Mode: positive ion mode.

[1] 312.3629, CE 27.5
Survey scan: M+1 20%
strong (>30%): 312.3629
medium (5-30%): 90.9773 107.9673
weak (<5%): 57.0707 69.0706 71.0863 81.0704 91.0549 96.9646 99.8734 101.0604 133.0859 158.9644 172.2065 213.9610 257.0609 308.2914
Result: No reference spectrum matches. No confident formula. Small ions: 172.2065 C11H26N+, 101.0604 C5H9O2+, 91.0549 C7H7+, 81.0704 C6H9+, 69.0706 C5H9+. RT = 14.6 min

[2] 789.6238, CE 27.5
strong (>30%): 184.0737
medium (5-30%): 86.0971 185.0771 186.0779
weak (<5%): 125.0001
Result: Likely the lipid PC 36:1 (C44H86NO8P, [M+H]+). What was isolated is the M+1 isotope of that ion. The spectrum may be mixed. RT = 14.6 min

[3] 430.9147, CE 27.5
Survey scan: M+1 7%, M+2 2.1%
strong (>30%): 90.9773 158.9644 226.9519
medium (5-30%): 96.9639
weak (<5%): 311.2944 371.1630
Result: Likely salt cluster ion: C6H6O12Na7+. RT = 14.5 min

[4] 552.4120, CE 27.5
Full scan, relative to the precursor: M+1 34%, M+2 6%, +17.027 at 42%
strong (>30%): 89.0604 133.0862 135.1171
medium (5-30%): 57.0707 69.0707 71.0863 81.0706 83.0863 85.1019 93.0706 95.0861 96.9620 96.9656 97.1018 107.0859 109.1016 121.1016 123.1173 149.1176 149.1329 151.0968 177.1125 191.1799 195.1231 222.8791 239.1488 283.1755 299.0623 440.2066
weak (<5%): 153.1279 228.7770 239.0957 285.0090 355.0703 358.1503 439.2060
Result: Tentative composition C28H58NO9+. RT = 14.6 min.
Peak formulas, by exact mass: 283.1755 C12H27O7+; 239.1488 C10H23O6+; 195.1231 C8H19O5+; 191.1799 C14H23+; 177.1125 C8H17O4+; 153.1279 C10H17O+; 151.0968 C6H15O4+; 149.1329 C11H17+; 149.1176 C7H17O3+; 135.1171 C10H15+; 133.0862 C6H13O3+; 123.1173 C9H15+; 121.1016 C9H13+; 109.1016 C8H13+; 107.0859 C8H11+; 97.1018 C7H13+; 95.0861 C7H11+; 93.0706 C7H9+; 89.0604 C4H9O2+; 85.1019 C6H13+; 83.0863 C6H11+; 81.0706 C6H9+; 71.0863 C5H11+; 69.0707 C5H9+; 57.0707 C4H9+

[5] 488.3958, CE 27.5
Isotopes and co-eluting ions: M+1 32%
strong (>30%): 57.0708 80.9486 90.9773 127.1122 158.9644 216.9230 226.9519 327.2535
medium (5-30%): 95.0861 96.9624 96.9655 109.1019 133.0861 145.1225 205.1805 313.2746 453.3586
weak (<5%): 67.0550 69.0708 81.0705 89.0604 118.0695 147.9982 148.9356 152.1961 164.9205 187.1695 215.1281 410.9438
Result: Tentative composition C27H54NO6+. RT = 14.5 min.
Peak formulas, by exact mass: 453.3586 C27H49O5+ (H2O + NH3 lost); 327.2535 C19H35O4+; 313.2746 C19H37O3+; 215.1281 C11H19O4+; 205.1805 C11H25O3+; 145.1225 C8H17O2+; 127.1122 C8H15O+; 109.1019 C8H13+; 95.0861 C7H11+; 57.0708 C4H9+

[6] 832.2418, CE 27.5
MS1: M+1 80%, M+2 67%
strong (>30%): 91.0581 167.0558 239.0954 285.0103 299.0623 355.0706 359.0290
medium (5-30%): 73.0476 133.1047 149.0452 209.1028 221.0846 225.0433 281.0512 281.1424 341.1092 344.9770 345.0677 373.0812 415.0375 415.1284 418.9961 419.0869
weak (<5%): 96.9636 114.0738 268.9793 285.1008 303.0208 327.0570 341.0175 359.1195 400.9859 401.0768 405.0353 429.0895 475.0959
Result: Reads as siloxane background ion. RT = 14.5 min

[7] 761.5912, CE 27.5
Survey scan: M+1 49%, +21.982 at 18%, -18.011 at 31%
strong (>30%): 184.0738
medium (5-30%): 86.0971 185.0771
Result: Likely the lipid PC 34:1 (C42H82NO8P, [M+H]+). What was isolated is the M+1 isotope of that ion. RT = 14.5 min

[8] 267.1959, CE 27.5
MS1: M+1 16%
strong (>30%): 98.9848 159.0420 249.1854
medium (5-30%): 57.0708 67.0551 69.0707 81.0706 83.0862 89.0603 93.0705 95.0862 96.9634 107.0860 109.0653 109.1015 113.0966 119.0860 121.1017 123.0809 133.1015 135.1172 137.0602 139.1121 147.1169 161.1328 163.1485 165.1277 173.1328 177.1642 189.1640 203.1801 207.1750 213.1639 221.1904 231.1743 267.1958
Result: Ion formula C16H27O3+; adduct and structure open. RT = 14.5 min.
Peak formulas, by exact mass: 267.1958 precursor; 249.1854 C16H25O2+ (H2O lost); 231.1743 C16H23O+ (2 H2O lost); 221.1904 C15H25O+ (CH2O2 lost); 213.1639 C16H21+ (3 H2O lost); 207.1750 C14H23O+ (C2H4O2 lost); 203.1801 C15H23+ (CH2O2 + H2O lost); 189.1640 C14H21+ (C2H6O3 lost); 177.1642 C13H21+ (C3H6O3 lost); 173.1328 C13H17+ (C3H10O3 lost); 165.1277 C11H17O+; 163.1485 C12H19+; 161.1328 C12H17+; 147.1169 C11H15+; 139.1121 C9H15O+; 137.0602 C8H9O2+; 135.1172 C10H15+; 133.1015 C10H13+; 123.0809 C8H11O+; 121.1017 C9H13+; 119.0860 C9H11+; 113.0966 C7H13O+; 109.1015 C8H13+; 109.0653 C7H9O+; 107.0860 C8H11+; 95.0862 C7H11+; 93.0705 C7H9+; 83.0862 C6H11+; 81.0706 C6H9+; 69.0707 C5H9+; 67.0551 C5H7+; 57.0708 C4H9+

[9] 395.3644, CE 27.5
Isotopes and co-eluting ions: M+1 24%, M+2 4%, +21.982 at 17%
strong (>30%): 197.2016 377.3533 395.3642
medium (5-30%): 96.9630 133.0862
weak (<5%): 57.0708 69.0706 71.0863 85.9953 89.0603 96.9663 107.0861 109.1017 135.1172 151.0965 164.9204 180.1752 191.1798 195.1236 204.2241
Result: Tentative composition C24H47N2O2+. RT = 14.6 min.
Peak formulas, by exact mass: 395.3642 precursor; 377.3533 C24H45N2O+ (H2O lost); 197.2016 C12H25N2+; 180.1752 C12H22N+
Structure candidates for C24H46N2O2 [M+H]+, most likely first: 1,14-diazacyclohexacosane-2,15-dione, O=C1CCCCCCCCCCCNC(=O)CCCCCCCCCCCN1 0.35; none of these 0.65

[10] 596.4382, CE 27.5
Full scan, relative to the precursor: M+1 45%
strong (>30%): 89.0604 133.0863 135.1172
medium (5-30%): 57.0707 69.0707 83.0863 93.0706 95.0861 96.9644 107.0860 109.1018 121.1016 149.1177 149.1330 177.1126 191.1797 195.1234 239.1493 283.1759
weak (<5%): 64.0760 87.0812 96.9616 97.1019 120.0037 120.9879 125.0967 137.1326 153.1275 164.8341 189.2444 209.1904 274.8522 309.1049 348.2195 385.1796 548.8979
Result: Tentative composition C30H62NO10+. RT = 14.6 min.
Peak formulas, by exact mass: 283.1759 C12H27O7+; 239.1493 C10H23O6+; 209.1904 C14H25O+; 195.1234 C8H19O5+; 191.1797 C14H23+; 177.1126 C8H17O4+; 149.1330 C11H17+; 149.1177 C7H17O3+; 137.1326 C10H17+; 135.1172 C10H15+; 133.0863 C6H13O3+; 125.0967 C8H13O+; 121.1016 C9H13+; 109.1018 C8H13+; 107.0860 C8H11+; 95.0861 C7H11+; 93.0706 C7H9+; 89.0604 C4H9O2+; 87.0812 C5H11O+; 83.0863 C6H11+; 69.0707 C5H9+; 57.0707 C4H9+

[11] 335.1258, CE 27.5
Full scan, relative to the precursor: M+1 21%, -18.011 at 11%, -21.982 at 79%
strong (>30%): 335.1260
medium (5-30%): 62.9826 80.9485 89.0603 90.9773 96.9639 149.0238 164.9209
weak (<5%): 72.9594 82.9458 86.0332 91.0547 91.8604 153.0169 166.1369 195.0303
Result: Ion formula C19H20NaO4+; adduct and structure open. Another ion of the same compound would help confirm this. RT = 14.6 min

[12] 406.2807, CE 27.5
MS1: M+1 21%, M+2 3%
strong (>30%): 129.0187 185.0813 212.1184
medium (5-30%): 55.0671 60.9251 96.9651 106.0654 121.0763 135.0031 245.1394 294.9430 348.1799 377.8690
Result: Ion C20H40NO7+, likely [M+NH4]+ of C20H36O7; structure open. This scan alone may not settle the call. RT = 14.6 min.
Peak formulas, by exact mass: 245.1394 C12H21O5+; 185.0813 C9H13O4+; 129.0187 C5H5O4+
Structure candidates for C20H36O7 [M+NH4]+, most likely first: CCCCCCOC(=O)C(O)(CC(=O)OCCCC)CC(=O)OCCCC 0.16; CCCCCCOC(=O)CC(O)(CC(=O)OCCCC)C(=O)OCCCC (in silico) 0.09; none of these 0.75

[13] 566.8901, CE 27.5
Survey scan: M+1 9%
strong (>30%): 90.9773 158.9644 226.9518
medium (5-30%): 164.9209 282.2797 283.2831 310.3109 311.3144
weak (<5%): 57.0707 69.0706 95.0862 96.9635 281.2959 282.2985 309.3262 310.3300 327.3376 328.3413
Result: Likely salt cluster ion: C8O8F12Na5+. RT = 14.6 min

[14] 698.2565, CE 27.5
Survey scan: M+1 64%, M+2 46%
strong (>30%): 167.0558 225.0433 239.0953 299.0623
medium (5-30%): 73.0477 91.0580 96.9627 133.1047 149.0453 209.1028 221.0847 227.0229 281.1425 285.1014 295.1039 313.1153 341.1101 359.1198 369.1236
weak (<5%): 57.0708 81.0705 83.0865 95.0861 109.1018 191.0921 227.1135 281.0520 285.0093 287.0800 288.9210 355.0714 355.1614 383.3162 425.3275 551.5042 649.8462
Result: Reads as siloxane background ion. RT = 14.6 min

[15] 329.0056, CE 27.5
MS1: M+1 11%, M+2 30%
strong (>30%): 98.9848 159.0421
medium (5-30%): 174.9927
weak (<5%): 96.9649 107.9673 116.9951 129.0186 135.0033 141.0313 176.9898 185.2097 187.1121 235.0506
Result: Tentative composition C9H19Cl3O4P+. What was isolated is the M+2 isotope of that ion. RT = 14.6 min

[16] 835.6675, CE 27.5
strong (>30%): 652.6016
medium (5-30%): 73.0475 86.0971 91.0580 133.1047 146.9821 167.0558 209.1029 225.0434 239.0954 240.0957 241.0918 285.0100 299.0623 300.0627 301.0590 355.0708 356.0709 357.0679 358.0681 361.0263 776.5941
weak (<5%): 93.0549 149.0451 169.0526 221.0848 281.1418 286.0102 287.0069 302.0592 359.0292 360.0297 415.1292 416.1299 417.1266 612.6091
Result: Likely the lipid SM 42:2;O2 (C47H93N2O6P, [M+Na]+). The spectrum may be mixed. RT = 14.5 min.
Peak formulas, by exact mass: 776.5941 C44H84NNaO6P+ (C3H9N lost); 652.6016 C42H79NNaO2+; 146.9821 C2H5NaO4P+; 86.0971 C5H12N+

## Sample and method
Organism: Homo sapiens
Mass spectrometer: Thermo Q Exactive Orbitrap
Preparation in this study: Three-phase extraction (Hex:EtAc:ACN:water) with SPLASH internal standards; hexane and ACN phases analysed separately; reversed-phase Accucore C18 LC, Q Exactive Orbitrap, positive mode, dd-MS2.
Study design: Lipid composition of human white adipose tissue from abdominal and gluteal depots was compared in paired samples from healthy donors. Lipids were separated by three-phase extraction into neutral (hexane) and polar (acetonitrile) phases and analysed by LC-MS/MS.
Clinical group: healthy
Material: adipose tissue
Extract: acetonitrile phase (polar lipids)
This injection: sample source: Abdominal WAT
Study: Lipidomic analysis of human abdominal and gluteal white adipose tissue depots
